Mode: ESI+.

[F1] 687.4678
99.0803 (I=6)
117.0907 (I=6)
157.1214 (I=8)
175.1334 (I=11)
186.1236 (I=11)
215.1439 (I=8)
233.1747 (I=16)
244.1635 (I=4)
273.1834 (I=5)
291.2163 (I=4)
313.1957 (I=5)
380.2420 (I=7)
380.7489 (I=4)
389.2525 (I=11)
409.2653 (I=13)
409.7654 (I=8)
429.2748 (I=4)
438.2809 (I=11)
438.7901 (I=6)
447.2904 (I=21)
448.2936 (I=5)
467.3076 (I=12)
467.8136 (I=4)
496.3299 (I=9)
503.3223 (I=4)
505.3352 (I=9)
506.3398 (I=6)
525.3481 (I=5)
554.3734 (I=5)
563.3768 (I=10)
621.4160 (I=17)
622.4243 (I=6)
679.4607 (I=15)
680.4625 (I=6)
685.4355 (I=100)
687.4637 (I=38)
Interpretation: Fragments with one fitting formula: 117.0907 C6H13O2+, 99.0803 C6H11O+. No formula scored well. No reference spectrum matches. tR 12.7 min.

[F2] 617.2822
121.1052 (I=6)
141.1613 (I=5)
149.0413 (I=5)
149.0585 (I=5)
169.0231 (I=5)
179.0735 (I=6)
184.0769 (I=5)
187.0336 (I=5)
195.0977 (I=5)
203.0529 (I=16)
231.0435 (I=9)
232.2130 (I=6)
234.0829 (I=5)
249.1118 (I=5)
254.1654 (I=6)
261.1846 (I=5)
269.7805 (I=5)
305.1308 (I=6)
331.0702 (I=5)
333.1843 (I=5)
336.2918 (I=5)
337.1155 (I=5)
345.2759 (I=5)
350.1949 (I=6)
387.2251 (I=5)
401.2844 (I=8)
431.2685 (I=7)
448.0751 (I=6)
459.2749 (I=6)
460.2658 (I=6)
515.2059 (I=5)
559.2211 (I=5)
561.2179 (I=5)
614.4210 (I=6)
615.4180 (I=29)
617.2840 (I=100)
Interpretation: Losses from the precursor: C4H8 to 561.2179. Fragments with one fitting formula: 169.0231 C6H5N2O4+. No formula scored well. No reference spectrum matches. tR 8.6 min.

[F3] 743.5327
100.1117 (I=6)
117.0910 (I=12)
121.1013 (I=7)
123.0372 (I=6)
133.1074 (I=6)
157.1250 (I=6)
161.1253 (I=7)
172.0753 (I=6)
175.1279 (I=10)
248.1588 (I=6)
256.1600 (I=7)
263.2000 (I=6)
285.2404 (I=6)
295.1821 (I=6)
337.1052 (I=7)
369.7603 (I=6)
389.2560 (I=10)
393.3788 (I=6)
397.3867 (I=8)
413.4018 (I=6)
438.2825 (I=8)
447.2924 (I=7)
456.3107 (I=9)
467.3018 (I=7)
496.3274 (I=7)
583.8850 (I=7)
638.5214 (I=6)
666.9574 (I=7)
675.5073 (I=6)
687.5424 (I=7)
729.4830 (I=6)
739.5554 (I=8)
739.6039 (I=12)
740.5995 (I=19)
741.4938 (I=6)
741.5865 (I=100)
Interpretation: Fragments with one fitting formula: 121.1013 C9H13+, 117.0910 C6H13O2+, 100.1117 C6H14N+. No formula scored well. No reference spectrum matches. tR 12.1 min.

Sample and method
Species: Homo sapiens
MS platform: maXis
Study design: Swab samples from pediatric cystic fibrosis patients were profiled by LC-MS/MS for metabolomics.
Clinical group: pediatric cystic fibrosis
Method: maXis LC-MS/MS
Dataset: Pediatric CF samples
Accession: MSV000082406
